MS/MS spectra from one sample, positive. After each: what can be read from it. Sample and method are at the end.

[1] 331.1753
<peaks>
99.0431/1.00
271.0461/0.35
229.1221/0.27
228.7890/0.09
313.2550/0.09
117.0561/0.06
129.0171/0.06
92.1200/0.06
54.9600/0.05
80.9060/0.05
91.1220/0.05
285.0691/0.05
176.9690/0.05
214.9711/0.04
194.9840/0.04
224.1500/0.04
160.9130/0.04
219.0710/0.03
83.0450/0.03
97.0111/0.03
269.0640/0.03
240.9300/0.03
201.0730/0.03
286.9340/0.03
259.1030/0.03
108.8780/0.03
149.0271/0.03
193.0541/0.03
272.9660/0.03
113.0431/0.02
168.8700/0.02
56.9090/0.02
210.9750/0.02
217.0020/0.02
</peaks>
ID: Ion formula probably C16H27O7+. (p = 0.57). Observed at 3502 s.
Assigned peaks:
229.1221 = C15H17O2+
129.0171 = C5H5O4+
99.0431 = C5H7O2+

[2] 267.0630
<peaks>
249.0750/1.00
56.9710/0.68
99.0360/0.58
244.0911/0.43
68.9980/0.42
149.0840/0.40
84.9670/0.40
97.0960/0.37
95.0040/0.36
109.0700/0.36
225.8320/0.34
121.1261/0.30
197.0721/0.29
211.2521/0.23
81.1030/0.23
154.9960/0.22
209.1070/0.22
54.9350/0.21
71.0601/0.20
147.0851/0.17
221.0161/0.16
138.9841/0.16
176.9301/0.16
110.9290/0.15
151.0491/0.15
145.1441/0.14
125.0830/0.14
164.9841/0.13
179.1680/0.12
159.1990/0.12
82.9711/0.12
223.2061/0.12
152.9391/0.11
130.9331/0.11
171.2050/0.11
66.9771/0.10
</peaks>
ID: Not annotated. Observed at 3502 s.

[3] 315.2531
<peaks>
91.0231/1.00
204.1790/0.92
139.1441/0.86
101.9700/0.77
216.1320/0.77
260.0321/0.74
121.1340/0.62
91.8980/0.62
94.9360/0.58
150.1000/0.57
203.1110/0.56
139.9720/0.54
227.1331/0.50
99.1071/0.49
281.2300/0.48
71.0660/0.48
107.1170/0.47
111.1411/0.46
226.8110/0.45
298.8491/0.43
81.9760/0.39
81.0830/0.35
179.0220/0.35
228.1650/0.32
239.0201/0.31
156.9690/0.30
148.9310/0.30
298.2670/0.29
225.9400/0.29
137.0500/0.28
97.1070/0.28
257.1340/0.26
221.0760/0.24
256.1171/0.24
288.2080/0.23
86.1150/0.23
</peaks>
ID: Ion formula probably C18H35O4+. Some main peaks are unassigned, so the spectrum may be mixed. Observed at 3502 s.

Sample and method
Source: Homo sapiens
Instrument: Orbitrap Eclipse
Method: MS/MS in quadrupole linear ion trap
Material: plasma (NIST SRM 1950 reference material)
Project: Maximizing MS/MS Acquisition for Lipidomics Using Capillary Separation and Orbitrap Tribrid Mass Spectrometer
Keywords: lipidomics, nanoLC, tribrid instrument
